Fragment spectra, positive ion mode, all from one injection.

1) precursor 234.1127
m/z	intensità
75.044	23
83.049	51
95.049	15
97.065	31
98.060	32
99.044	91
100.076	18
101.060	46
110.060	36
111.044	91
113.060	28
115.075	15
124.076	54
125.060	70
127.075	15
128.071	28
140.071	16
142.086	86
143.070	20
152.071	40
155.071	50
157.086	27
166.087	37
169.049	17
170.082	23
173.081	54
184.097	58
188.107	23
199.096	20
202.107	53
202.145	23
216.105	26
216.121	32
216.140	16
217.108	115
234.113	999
Ion formula C13H16NO3+; adduct and structure open. tR 77 s.
Annotated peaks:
75.044 C3H7O2+
83.049 C5H7O+
95.049 C6H7O+
97.065 C6H9O+
98.060 C5H8NO+
99.044 C5H7O2+
100.076 C5H10NO+
101.060 C5H9O2+
110.060 C6H8NO+
111.044 C6H7O2+
113.060 C6H9O2+
115.075 C6H11O2+
124.076 C7H10NO+
125.060 C7H9O2+
127.075 C7H11O2+
128.071 C6H10NO2+
140.071 C7H10NO2+ (C6H6O lost)
142.086 C7H12NO2+ (C6H4O lost)
143.070 C7H11O3+ (C6H5N lost)
152.071 C8H10NO2+ (C5H6O lost)
155.071 C8H11O3+ (C5H5N lost)
157.086 C8H13O3+ (C5H3N lost)
166.087 C9H12NO2+ (C4H4O lost)
170.082 C8H12NO3+ (C5H4 lost)
184.097 C9H14NO3+ (C4H2 lost)
188.107 C12H14NO+ (CH2O2 lost)
234.113 C13H16NO3+ (precursor)

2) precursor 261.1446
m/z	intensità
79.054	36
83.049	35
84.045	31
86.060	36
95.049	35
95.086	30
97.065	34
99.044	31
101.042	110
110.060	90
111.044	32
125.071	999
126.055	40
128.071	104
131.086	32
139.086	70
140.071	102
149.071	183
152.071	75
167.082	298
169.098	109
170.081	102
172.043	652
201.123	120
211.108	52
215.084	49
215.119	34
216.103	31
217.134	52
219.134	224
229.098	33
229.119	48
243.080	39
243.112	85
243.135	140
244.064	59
Likely formula C11H20N2O5 ([M+H]+, ion C11H21N2O5+). tR 79 s.
Annotated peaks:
110.060 C6H8NO+
125.071 C6H9N2O+
126.055 C6H8NO2+
128.071 C6H10NO2+
139.086 C7H11N2O+
140.071 C7H10NO2+
149.071 C8H9N2O+
152.071 C8H10NO2+
167.082 C8H11N2O2+ (C3H10O3 lost)
169.098 C8H13N2O2+ (C3H8O3 lost)
170.081 C8H12NO3+ (C3H9NO2 lost)
201.123 C9H17N2O3+ (C2H4O2 lost)
211.108 C10H15N2O3+ (CH6O2 lost)
219.134 C9H19N2O4+ (C2H2O lost)
229.119 C10H17N2O4+ (CH4O lost)

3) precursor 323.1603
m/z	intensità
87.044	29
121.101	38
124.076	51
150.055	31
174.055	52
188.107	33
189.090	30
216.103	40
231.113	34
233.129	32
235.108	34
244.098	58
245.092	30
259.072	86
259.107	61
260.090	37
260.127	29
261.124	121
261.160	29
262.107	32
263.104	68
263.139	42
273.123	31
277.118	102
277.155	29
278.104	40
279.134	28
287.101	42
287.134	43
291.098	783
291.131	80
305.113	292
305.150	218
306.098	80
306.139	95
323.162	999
Best ion formula, uncertain: C16H23N2O5+. This scan alone may not settle the call. tR 164 s.

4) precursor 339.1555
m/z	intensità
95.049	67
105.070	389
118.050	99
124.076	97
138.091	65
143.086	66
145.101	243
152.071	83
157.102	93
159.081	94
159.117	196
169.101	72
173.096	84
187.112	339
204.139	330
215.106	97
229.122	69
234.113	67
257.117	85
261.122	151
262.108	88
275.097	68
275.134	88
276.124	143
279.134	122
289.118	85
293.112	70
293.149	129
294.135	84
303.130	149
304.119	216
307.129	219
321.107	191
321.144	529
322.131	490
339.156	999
Best ion formula, uncertain: C16H23N2O6+. tR 193 s.
Annotated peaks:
95.049 C6H7O+
105.070 C8H9+
118.050 C4H8NO3+
124.076 C7H10NO+
138.091 C8H12NO+
143.086 C11H11+
145.101 C11H13+
152.071 C8H10NO2+
157.102 C12H13+
159.081 C11H11O+
159.117 C12H15+
169.101 C13H13+
173.096 C12H13O+
187.112 C13H15O+
204.139 C13H18NO+
215.106 C14H15O2+
229.122 C15H17O2+
234.113 C13H16NO3+
262.108 C14H16NO4+ (C2H7NO2 lost)
276.124 C15H18NO4+ (CH5NO2 lost)
279.134 C14H19N2O4+ (C2H4O2 lost)
289.118 C15H17N2O4+ (CH6O2 lost)
293.149 C15H21N2O4+ (CH2O2 lost)
294.135 C15H20NO5+ (CH3NO lost)
304.119 C16H18NO5+ (H2O + NH3 lost)
307.129 C15H19N2O5+ (CH4O lost)
321.144 C16H21N2O5+ (H2O lost)
339.156 C16H23N2O6+ (precursor)

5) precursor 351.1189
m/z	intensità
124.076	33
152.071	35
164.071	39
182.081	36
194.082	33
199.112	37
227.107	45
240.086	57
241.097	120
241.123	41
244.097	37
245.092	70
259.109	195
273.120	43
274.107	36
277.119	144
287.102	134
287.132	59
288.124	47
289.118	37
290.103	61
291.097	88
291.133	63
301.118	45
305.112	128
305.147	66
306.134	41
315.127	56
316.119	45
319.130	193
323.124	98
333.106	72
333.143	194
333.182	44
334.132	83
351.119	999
Tentatively O=C(O)CCC(NC(Cc1c[nH]c2ccc(O)cc12)C(=O)O)C(=O)O (C16H18N2O7, [M+H]+). tR 226 s.
Ranked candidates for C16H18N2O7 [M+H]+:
O=C(O)CCC(NC(Cc1c[nH]c2ccc(O)cc12)C(=O)O)C(=O)O (55%)
none of these (45%)
Annotated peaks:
124.076 C7H10NO+
152.071 C8H10NO2+
164.071 C9H10NO2+
182.081 C9H12NO3+
194.082 C10H12NO3+
199.112 C14H15O+
227.107 C15H15O2+
240.086 C11H14NO5+
241.097 C14H13N2O2+
244.097 C14H14NO3+
245.092 C13H13N2O3+
259.109 C14H15N2O3+ (C2H4O4 lost)
274.107 C15H16NO4+ (CH3NO3 lost)
277.119 C14H17N2O4+ (C2H2O3 lost)
287.102 C15H15N2O4+ (CH2O2 + H2O lost)
289.118 C15H17N2O4+ (CH2O3 lost)
290.103 C15H16NO5+ (CH3NO2 lost)
291.097 C14H15N2O5+ (C2H4O2 lost)
305.112 C15H17N2O5+ (CH2O2 lost)
323.124 C15H19N2O6+ (CO lost)
351.119 C16H19N2O7+ (precursor)

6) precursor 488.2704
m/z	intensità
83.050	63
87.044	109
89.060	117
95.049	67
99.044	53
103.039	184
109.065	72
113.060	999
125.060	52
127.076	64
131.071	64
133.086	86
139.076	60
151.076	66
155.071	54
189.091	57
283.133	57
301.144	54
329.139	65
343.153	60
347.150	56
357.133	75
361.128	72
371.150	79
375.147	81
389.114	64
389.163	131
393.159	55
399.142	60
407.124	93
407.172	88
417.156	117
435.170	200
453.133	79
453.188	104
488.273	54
Best ion formula, uncertain: C20H42NO12+. This spectrum alone may not be enough to confirm it. tR 274 s.
Annotated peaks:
83.050 C5H7O+
87.044 C4H7O2+
89.060 C4H9O2+
95.049 C6H7O+
99.044 C5H7O2+
103.039 C4H7O3+
109.065 C7H9O+
113.060 C6H9O2+
125.060 C7H9O2+
127.076 C7H11O2+
131.071 C6H11O3+
133.086 C6H13O3+
139.076 C8H11O2+
151.076 C9H11O2+
155.071 C8H11O3+
189.091 C12H13O2+
488.273 C20H42NO12+ (precursor)

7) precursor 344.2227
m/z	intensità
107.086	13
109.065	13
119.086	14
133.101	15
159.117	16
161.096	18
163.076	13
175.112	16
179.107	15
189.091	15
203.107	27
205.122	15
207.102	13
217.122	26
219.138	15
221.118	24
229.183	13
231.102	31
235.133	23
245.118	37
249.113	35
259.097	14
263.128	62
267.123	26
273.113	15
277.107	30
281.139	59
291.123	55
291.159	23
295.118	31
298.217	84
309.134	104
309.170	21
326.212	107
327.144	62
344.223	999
Likely formula C21H29NO3 ([M+H]+, ion C21H30NO3+). tR 320 s.
Annotated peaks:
107.086 C8H11+
109.065 C7H9O+
119.086 C9H11+
133.101 C10H13+
159.117 C12H15+
161.096 C11H13O+
163.076 C10H11O2+
175.112 C12H15O+
179.107 C11H15O2+
189.091 C12H13O2+
203.107 C13H15O2+
205.122 C13H17O2+
207.102 C12H15O3+
217.122 C14H17O2+
219.138 C14H19O2+
221.118 C13H17O3+
229.183 C16H23N+•
231.102 C14H15O3+
235.133 C14H19O3+
245.118 C15H17O3+ (C6H13N lost)
298.217 C20H28NO+ (CH2O2 lost)
326.212 C21H28NO2+ (H2O lost)
344.223 C21H30NO3+ (precursor)

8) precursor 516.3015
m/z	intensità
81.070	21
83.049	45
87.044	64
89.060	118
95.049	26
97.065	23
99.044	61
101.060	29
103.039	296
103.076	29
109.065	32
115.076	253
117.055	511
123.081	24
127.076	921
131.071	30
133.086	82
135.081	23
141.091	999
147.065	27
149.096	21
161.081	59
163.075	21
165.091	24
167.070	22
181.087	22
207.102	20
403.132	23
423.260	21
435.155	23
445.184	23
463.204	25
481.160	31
Likely formula C22H42O12 ([M+NH4]+, ion C22H46NO12+). This scan alone may not settle the call. tR 349 s.
Annotated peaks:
83.049 C5H7O+
87.044 C4H7O2+
89.060 C4H9O2+
99.044 C5H7O2+
103.039 C4H7O3+
115.076 C6H11O2+
117.055 C5H9O3+
127.076 C7H11O2+
133.086 C6H13O3+
141.091 C8H13O2+
161.081 C7H13O4+

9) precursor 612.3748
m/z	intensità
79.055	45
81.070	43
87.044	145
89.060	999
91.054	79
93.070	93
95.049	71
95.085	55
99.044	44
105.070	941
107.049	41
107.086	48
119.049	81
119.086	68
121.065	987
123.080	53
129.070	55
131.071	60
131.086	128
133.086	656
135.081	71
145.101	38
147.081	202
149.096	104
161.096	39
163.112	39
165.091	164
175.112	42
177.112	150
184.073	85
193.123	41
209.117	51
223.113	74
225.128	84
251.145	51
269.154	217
Likely formula C32H50O10 ([M+NH4]+, ion C32H54NO10+). tR 572 s.
Ranked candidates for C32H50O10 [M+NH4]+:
CC(c1ccccc1)c1ccc(OCCOCCOCCOCCOCCOCCOCCOCCOCCO)cc1 (in silico) (9%)
OCCOCCOCCOCCOCCOCCOCCOCCOCCOc1ccccc1CCc1ccccc1 (in silico) (3%)
none of these (88%)
Annotated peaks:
79.055 C6H7+
81.070 C6H9+
87.044 C4H7O2+
89.060 C4H9O2+
91.054 C7H7+
93.070 C7H9+
95.049 C6H7O+
95.085 C7H11+
99.044 C5H7O2+
105.070 C8H9+
107.049 C7H7O+
107.086 C8H11+
119.049 C8H7O+
119.086 C9H11+
121.065 C8H9O+
123.080 C8H11O+
129.070 C10H9+
131.071 C6H11O3+
131.086 C10H11+
133.086 C6H13O3+
135.081 C9H11O+
147.081 C10H11O+
149.096 C10H13O+
165.091 C10H13O2+
175.112 C12H15O+
177.112 C8H17O4+
193.123 C12H17O2+
209.117 C12H17O3+
223.113 C16H15O+
225.128 C16H17O+
269.154 C18H21O2+

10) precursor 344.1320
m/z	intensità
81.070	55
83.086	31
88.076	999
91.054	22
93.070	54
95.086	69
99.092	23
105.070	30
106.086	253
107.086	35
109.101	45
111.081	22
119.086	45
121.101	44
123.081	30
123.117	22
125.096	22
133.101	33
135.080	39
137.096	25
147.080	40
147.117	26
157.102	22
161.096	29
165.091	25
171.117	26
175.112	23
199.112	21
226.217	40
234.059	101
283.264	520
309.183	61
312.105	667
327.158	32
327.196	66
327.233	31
Neutral losses: CH4O to 312.105. Fragments with one fitting formula: 106.086 C4H12NO2+, 95.086 C7H11+, 93.070 C7H9+, 88.076 C4H10NO+, 81.070 C6H9+. No confident formula. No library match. tR 591 s.

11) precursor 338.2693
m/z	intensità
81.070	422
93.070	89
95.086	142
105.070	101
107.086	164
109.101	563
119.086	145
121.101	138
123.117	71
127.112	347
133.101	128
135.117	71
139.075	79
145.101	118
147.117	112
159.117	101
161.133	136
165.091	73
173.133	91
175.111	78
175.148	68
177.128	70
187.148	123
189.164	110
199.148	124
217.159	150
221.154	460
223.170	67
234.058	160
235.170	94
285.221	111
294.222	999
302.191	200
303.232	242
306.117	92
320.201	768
Best ion formula, uncertain: C20H36NO3+. tR 629 s.
Annotated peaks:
81.070 C6H9+
93.070 C7H9+
95.086 C7H11+
105.070 C8H9+
107.086 C8H11+
109.101 C8H13+
119.086 C9H11+
121.101 C9H13+
123.117 C9H15+
127.112 C8H15O+
133.101 C10H13+
135.117 C10H15+
139.075 C8H11O2+
145.101 C11H13+
147.117 C11H15+
159.117 C12H15+
161.133 C12H17+
165.091 C10H13O2+
173.133 C13H17+
175.111 C12H15O+
175.148 C13H19+
177.128 C12H17O+
189.164 C14H21+
221.154 C14H21O2+
223.170 C14H23O2+
235.170 C15H23O2+
285.221 C20H29O+ (2 H2O + NH3 lost)
303.232 C20H31O2+ (H2O + NH3 lost)

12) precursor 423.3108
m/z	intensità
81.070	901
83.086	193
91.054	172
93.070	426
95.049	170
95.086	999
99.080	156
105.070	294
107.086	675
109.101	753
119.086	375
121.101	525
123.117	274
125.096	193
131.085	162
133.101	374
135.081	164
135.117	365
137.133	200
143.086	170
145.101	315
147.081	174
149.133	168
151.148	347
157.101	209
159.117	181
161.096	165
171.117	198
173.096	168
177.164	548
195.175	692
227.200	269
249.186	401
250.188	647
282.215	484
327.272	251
Likely formula C25H42O5 ([M+H]+, ion C25H43O5+). tR 637 s.
Annotated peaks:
81.070 C6H9+
83.086 C6H11+
91.054 C7H7+
93.070 C7H9+
95.049 C6H7O+
95.086 C7H11+
99.080 C6H11O+
105.070 C8H9+
107.086 C8H11+
109.101 C8H13+
119.086 C9H11+
121.101 C9H13+
123.117 C9H15+
125.096 C8H13O+
131.085 C10H11+
133.101 C10H13+
135.081 C9H11O+
135.117 C10H15+
137.133 C10H17+
143.086 C11H11+
145.101 C11H13+
147.081 C10H11O+
149.133 C11H17+
151.148 C11H19+
157.101 C12H13+
159.117 C12H15+
161.096 C11H13O+
171.117 C13H15+
173.096 C12H13O+
177.164 C13H21+
195.175 C13H23O+
227.200 C14H27O2+
249.186 C16H25O2+

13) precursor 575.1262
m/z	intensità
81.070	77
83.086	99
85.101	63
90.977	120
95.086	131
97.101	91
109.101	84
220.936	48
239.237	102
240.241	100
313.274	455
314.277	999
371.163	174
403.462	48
Fragments with one fitting formula: 109.101 C8H13+, 97.101 C7H13+, 95.086 C7H11+, 85.101 C6H13+, 83.086 C6H11+, 81.070 C6H9+. No confident formula. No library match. tR 782 s.

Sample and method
Source given for the study: Ocean Environmental Samples
Mass spectrometer: Q Exactive
Method: Q Exactive
Data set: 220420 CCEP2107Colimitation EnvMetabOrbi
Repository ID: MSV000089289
